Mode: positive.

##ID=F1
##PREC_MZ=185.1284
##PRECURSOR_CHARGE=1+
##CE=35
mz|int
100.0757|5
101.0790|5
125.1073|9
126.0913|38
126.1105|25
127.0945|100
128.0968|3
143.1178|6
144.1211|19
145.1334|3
Ion formula C9H17N2O2+; adduct and structure open. A better scan would help confirm this. Some main peaks are unassigned, so the spectrum may be mixed. It comes off at 252 s.

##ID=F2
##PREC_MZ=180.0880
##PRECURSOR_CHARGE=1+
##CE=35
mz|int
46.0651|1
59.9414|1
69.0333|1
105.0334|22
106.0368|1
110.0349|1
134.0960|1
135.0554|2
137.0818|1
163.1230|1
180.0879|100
Ion formula C7H10N5O+; adduct and structure open. Possibly formed in the source. It comes off at 252 s.

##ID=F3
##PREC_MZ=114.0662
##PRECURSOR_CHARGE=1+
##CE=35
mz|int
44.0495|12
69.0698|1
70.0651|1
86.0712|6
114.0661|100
[M+H]+ of C4H7N3O, probably Creatinine, CN1CC(=O)NC1=N. Estimated probability 0.79. It comes off at 252 s.
Ranked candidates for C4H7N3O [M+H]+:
0.79 Creatinine, CN1CC(=O)NC1=N
0.21 none of these

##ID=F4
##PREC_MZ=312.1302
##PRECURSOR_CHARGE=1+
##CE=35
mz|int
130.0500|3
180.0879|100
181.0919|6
Tentatively N2,N2-Dimethylguanosine, CN(C)c1nc2c(ncn2C2OC(CO)C(O)C2O)c(=O)[nH]1 or a related isomer (C12H17N5O5, [M+H]+). Class: Purine nucleosides. Estimated probability 0.70. It comes off at 253 s.
Ranked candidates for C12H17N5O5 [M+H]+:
0.23 N2,N2-Dimethylguanosine, CN(C)c1nc2c(ncn2C2OC(CO)C(O)C2O)c(=O)[nH]1
0.03 CCNc1nc2c(=O)[nH]cnc2n1C1OC(CO)C(O)C1O
0.03 OCCNc1ncnc2c1ncn2C1OC(CO)C(O)C1O
0.71 none of these

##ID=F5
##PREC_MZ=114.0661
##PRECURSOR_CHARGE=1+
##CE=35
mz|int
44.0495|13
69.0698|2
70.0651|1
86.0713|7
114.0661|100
[M+H]+ of C4H7N3O, probably Creatinine, CN1CC(=O)NC1=N. Estimated probability 0.79. It comes off at 251 s.
Ranked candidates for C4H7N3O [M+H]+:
0.79 Creatinine, CN1CC(=O)NC1=N
0.21 none of these

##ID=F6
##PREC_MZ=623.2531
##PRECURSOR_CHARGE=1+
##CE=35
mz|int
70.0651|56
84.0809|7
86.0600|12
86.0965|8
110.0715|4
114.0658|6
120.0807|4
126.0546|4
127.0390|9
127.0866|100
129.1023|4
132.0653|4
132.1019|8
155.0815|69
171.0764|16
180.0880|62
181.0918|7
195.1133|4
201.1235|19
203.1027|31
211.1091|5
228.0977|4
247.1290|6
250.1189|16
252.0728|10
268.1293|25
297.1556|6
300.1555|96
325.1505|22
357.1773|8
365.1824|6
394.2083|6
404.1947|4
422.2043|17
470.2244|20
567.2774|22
Tentatively N2,N2-Dimethylguanosine, CN(C)c1nc2c(ncn2C2OC(CO)C(O)C2O)c(=O)[nH]1 or a related isomer (C12H17N5O5, [2M+H]+). This ion alone may not settle the call. Estimated probability 0.65. It comes off at 252 s.

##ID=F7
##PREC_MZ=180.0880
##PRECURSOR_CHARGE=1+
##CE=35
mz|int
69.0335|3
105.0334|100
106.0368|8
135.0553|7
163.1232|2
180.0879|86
Ion formula C7H10N5O+; adduct and structure open. Possibly formed in the source. It comes off at 253 s.

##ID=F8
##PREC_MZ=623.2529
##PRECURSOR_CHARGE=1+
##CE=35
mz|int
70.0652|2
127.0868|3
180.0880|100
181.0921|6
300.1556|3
Tentatively N2,N2-Dimethylguanosine, CN(C)c1nc2c(ncn2C2OC(CO)C(O)C2O)c(=O)[nH]1 or a related isomer (C12H17N5O5, [2M+H]+). This ion alone may not settle the call. Estimated probability 0.65. It comes off at 251 s.

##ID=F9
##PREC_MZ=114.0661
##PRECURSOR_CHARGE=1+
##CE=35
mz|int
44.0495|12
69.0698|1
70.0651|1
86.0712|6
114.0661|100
Likely formula C4H7N3O ([M+H]+, ion C4H8N3O+). Estimated probability 0.87. It comes off at 253 s.
Ranked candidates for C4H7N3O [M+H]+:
0.20 Creatinine, Cn1cc(O)nc1N
0.80 none of these

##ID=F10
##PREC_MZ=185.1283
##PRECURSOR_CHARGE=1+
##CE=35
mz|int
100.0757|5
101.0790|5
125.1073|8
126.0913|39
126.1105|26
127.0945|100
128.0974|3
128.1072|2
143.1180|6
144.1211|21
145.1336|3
Ion formula C9H17N2O2+; adduct and structure open. A better scan would help confirm this. Some main peaks are unassigned, so the spectrum may be mixed. It comes off at 253 s.

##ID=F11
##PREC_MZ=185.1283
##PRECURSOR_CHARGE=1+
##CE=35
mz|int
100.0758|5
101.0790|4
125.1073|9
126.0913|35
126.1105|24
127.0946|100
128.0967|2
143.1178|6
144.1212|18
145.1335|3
Ion formula C9H17N2O2+; adduct and structure open. A better scan would help confirm this. Some main peaks are unassigned, so the spectrum may be mixed. It comes off at 253 s.

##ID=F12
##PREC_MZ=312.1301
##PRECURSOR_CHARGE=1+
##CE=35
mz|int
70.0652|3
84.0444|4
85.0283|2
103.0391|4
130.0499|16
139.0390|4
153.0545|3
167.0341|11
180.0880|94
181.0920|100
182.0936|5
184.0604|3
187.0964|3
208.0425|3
Ion formula C12H18N5O5+; adduct and structure open. Class: Purine nucleosides. Estimated probability 0.99. It comes off at 252 s.

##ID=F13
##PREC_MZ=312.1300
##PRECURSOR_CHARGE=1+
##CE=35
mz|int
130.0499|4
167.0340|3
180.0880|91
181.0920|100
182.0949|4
Ion formula C12H18N5O5+; adduct and structure open. It comes off at 251 s.

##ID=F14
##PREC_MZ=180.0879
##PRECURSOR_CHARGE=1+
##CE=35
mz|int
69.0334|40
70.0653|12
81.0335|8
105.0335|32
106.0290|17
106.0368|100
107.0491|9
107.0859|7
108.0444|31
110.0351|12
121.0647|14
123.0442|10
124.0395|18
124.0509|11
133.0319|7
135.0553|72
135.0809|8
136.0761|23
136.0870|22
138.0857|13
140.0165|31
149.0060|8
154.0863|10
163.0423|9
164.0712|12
Ion formula C7H10N5O+; adduct and structure open. A better scan would help confirm this. It comes off at 251 s.

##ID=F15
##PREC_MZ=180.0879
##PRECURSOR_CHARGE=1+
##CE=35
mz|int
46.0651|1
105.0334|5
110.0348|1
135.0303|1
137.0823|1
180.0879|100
Ion formula C7H10N5O+; adduct and structure open. Possibly formed in the source. It comes off at 251 s.

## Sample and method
Instrument: Thermo Orbitrap Exploris 480
Preparation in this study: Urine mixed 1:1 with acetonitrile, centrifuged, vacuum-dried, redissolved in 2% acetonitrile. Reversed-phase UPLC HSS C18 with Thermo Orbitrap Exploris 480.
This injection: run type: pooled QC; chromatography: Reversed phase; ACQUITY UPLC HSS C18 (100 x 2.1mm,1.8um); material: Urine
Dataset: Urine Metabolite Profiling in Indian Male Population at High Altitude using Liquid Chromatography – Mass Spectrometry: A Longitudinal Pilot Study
